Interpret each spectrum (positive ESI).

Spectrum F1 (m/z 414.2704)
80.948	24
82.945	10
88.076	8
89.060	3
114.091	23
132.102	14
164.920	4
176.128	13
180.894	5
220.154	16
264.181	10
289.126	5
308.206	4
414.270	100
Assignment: Likely formula C18H39NO9 ([M+H]+, ion C18H40NO9+). (p = 0.85). RT 43 s.
Assigned peaks: 414.270 C18H40NO9+ (precursor); 308.206 C14H30NO6+ (C4H10O3 lost); 264.181 C12H26NO5+ (C6H14O4 lost); 220.154 C10H22NO4+ (C8H18O5 lost); 176.128 C8H18NO3+; 132.102 C6H14NO2+; 114.091 C6H12NO+; 89.060 C4H9O2+; 88.076 C4H10NO+

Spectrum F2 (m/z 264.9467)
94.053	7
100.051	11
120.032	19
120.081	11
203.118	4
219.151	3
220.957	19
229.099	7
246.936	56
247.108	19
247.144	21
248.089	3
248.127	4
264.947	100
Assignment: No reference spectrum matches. No formula scored well. Neutral losses: H2O to 246.936, CO2 to 220.957. RT 171 s.

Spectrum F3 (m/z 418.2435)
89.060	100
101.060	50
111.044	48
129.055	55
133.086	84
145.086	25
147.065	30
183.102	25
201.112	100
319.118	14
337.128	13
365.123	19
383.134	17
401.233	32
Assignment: Best ion formula, uncertain: C20H36NO8+. (p = 0.77). RT 195 s.
Assigned peaks: 201.112 C10H17O4+; 183.102 C10H15O3+; 147.065 C6H11O4+; 145.086 C7H13O3+; 133.086 C6H13O3+; 129.055 C6H9O3+; 111.044 C6H7O2+; 101.060 C5H9O2+; 89.060 C4H9O2+

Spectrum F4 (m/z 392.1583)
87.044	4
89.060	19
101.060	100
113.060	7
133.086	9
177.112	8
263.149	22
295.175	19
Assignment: Best ion formula, uncertain: C20H23N3NaO4+. This ion alone may not settle the call. (p = 0.70). RT 252 s.
Assigned peaks: 113.060 C6H9O2+; 101.060 C5H9O2+; 87.044 C4H7O2+

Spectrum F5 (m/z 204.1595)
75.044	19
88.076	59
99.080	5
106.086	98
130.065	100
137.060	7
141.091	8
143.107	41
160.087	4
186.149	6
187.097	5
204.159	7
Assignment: Likely formula C10H21NO3 ([M+H]+, ion C10H22NO3+). Class: Fatty Acyls. (p = 0.94). RT 266 s.
Assigned peaks: 204.159 C10H22NO3+ (precursor); 186.149 C10H20NO2+ (H2O lost); 143.107 C8H15O2+ (C2H7NO lost); 141.091 C8H13O2+ (C2H9NO lost); 106.086 C4H12NO2+ (C6H10O lost); 99.080 C6H11O+ (C4H11NO2 lost); 88.076 C4H10NO+ (C6H12O2 lost); 75.044 C3H7O2+ (C7H15NO lost)
Possible structures for C10H21NO3 [M+H]+ (probability): N,N-bis(2-hydroxyethyl)hexanamide, CCCCCC(=O)N(CCO)CCO: 0.51; not listed: 0.49

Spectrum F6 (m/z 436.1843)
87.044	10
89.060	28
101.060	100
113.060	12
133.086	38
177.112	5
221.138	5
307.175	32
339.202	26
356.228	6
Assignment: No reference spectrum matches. Ranked ion formulas (unconfirmed): C17H31N3O8P+ 0.16. Low-mass fragments fit 133.086 C6H13O3+, 113.060 C6H9O2+, 101.060 C5H9O2+, 89.060 C4H9O2+, 87.044 C4H7O2+. Commonly read as 133.086 (polyethylene glycol unit), 89.060 (polyethylene glycol unit), though other structures fit. RT 271 s.

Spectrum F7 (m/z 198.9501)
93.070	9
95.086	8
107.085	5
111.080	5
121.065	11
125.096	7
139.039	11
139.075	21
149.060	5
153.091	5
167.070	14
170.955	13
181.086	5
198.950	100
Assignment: Best ion formula, uncertain: C6H4BrN2O+. This ion alone may not settle the call. RT 277 s.

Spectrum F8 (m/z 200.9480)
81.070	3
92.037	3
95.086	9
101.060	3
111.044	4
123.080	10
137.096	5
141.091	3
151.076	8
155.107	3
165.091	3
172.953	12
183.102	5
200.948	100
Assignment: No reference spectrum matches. No formula scored well. Neutral losses: CO to 172.953. RT 277 s.

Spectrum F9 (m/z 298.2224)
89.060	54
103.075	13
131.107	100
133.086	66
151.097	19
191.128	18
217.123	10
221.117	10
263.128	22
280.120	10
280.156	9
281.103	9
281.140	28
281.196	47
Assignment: Best ion formula, uncertain: C13H32NO6+. (p = 0.83). RT 282 s.
Assigned peaks: 281.196 C13H29O6+ (NH3 lost); 151.097 C6H15O4+ (C7H17NO2 lost); 133.086 C6H13O3+ (C7H19NO3 lost); 131.107 C7H15O2+ (C6H17NO4 lost); 103.075 C5H11O2+ (C8H21NO4 lost); 89.060 C4H9O2+

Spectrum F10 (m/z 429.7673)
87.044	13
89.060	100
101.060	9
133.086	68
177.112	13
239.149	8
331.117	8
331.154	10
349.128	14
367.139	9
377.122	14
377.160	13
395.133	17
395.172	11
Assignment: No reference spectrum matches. No formula scored well. Low-mass fragments fit 133.086 C6H13O3+, 101.060 C5H9O2+, 89.060 C4H9O2+, 87.044 C4H7O2+. Commonly read as 133.086 (polyethylene glycol unit), 89.060 (polyethylene glycol unit), though other structures fit. RT 302 s.

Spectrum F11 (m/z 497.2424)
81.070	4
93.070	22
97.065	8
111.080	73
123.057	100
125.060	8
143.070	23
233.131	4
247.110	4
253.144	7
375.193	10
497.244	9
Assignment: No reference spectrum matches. No formula scored well. Low-mass fragments fit 143.070 C7H11O3+, 125.060 C7H9O2+, 111.080 C7H11O+, 97.065 C6H9O+, 93.070 C7H9+. RT 361 s.

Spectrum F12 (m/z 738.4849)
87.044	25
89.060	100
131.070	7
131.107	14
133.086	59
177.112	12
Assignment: Likely formula C33H68O16 ([M+NH4]+, ion C33H72NO16+). (p = 0.79). RT 377 s.
Assigned peaks: 177.112 C8H17O4+; 133.086 C6H13O3+; 131.107 C7H15O2+; 131.070 C6H11O3+; 89.060 C4H9O2+; 87.044 C4H7O2+
Possible structures for C33H68O16 [M+NH4]+ (probability): CCCOCCOCCOCCOCCOCCOCCOCCOCCOCCOCCOCCOCCOCCOCCOCCO: 0.20; not listed: 0.80

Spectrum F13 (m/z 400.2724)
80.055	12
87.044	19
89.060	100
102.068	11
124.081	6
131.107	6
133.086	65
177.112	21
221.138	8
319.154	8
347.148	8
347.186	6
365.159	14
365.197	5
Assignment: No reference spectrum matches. No formula scored well. Low-mass fragments fit 133.086 C6H13O3+, 131.107 C7H15O2+, 89.060 C4H9O2+, 87.044 C4H7O2+. Commonly read as 133.086 (polyethylene glycol unit), 89.060 (polyethylene glycol unit), though other structures fit. RT 379 s.

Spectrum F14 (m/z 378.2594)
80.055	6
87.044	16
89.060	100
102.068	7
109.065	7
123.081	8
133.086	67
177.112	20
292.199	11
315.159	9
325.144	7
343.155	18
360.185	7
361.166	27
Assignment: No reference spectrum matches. No formula scored well. Low-mass fragments fit 133.086 C6H13O3+, 123.081 C8H11O+, 109.065 C7H9O+, 89.060 C4H9O2+, 87.044 C4H7O2+. Commonly read as 133.086 (polyethylene glycol unit), 89.060 (polyethylene glycol unit), though other structures fit. RT 380 s.

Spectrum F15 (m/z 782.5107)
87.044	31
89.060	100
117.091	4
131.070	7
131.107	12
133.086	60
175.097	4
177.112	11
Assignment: Best ion formula, uncertain: C35H76NO17+. (p = 0.63). RT 381 s.
Assigned peaks: 177.112 C8H17O4+; 175.097 C8H15O4+; 133.086 C6H13O3+; 131.107 C7H15O2+; 131.070 C6H11O3+; 117.091 C6H13O2+; 89.060 C4H9O2+; 87.044 C4H7O2+

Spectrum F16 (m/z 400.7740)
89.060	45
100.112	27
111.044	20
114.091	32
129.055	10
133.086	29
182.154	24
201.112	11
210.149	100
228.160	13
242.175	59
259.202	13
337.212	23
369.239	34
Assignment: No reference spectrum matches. No formula scored well. Low-mass fragments fit 133.086 C6H13O3+, 129.055 C6H9O3+, 114.091 C6H12NO+, 111.044 C6H7O2+, 100.112 C6H14N+, 89.060 C4H9O2+. Commonly read as 133.086 (polyethylene glycol unit), 89.060 (polyethylene glycol unit), though other structures fit. RT 383 s.

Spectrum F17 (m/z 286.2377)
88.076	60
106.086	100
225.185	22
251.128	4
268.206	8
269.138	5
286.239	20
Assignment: Tentatively the lipid FA 12:1 amide of diethanolamine (C16H31NO3, [M+H]+). (p = 0.76). RT 390 s.
Assigned peaks: 286.239 C16H32NO3+ (precursor); 225.185 C14H25O2+ (C2H7NO lost); 106.086 C4H12NO2+ (C12H20O lost); 88.076 C4H10NO+ (C12H22O2 lost)

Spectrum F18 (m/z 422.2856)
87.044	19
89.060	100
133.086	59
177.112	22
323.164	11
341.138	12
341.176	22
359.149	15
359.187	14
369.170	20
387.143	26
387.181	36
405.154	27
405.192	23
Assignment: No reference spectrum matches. No formula scored well. Low-mass fragments fit 133.086 C6H13O3+, 89.060 C4H9O2+, 87.044 C4H7O2+. Commonly read as 133.086 (polyethylene glycol unit), 89.060 (polyethylene glycol unit), though other structures fit. RT 391 s.

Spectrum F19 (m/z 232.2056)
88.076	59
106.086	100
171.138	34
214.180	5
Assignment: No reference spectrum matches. No formula scored well. RT 395 s.

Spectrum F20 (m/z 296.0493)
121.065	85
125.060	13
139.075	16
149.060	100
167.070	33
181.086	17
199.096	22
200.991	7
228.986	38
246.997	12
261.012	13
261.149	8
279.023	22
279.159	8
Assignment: Best ion formula, uncertain: C10H19BrNO4+. (p = 0.63). RT 435 s.
Assigned peaks: 279.023 C10H16BrO4+ (NH3 lost); 261.012 C10H14BrO3+ (H2O + NH3 lost); 246.997 C9H12BrO3+ (CH7NO lost); 228.986 C9H10BrO2+ (CH9NO2 lost); 200.991 C8H10BrO+ (C2H9NO3 lost); 149.060 C9H9O2+ (CH10BrNO2 lost); 139.075 C8H11O2+ (C2H8BrNO2 lost); 125.060 C7H9O2+ (C3H10BrNO2 lost); 121.065 C8H9O+ (C2H10BrNO3 lost)

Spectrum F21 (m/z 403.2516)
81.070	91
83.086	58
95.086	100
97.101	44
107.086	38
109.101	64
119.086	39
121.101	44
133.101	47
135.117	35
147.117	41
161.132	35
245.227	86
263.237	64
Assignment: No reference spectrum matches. Ranked ion formulas (unconfirmed): C21H39O5S+ 0.42. Low-mass fragments fit 161.132 C12H17+, 147.117 C11H15+, 135.117 C10H15+, 133.101 C10H13+, 121.101 C9H13+, 119.086 C9H11+, 109.101 C8H13+, 107.086 C8H11+, 97.101 C7H13+, 95.086 C7H11+, 83.086 C6H11+, 81.070 C6H9+. RT 635 s.

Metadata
Source given for the study: environmental samples
Mass spectrometer: Q Exactive
Study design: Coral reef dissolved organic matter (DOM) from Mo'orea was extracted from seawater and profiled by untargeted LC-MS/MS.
Setting: coral reef, Mo'orea
Method: Q Exactive LC-MS/MS, PPL extract
Material: seawater DOM (PPL extract)
Title: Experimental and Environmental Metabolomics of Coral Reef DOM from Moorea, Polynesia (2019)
